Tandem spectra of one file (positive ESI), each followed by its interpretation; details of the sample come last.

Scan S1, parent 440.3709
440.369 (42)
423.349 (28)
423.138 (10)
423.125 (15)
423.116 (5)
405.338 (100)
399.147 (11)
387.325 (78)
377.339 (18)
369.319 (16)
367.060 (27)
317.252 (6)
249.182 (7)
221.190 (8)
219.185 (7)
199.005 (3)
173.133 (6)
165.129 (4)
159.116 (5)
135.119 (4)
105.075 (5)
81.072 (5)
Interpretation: Formula candidates: C26H50NO4+, score 0.27. Low-mass fragments fit 173.133 C13H17+, 159.116 C12H15+. It comes off at 1.8 min.

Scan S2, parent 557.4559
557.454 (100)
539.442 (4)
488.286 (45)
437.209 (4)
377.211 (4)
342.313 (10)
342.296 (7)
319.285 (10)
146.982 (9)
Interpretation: Ion formula probably C36H61O4+. This ion alone may not settle the call. It comes off at 2.4 min.

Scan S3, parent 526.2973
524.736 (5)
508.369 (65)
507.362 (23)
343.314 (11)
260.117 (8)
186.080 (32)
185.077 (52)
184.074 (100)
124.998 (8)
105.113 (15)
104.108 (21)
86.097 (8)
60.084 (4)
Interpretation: Low-mass fragments fit 105.113 C3H13N4+, 86.097 C5H12N+. It comes off at 2.4 min.

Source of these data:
Species named by the depositors: Homo sapiens/Rattus norvegicus
Method: QTOF positive mode
Title: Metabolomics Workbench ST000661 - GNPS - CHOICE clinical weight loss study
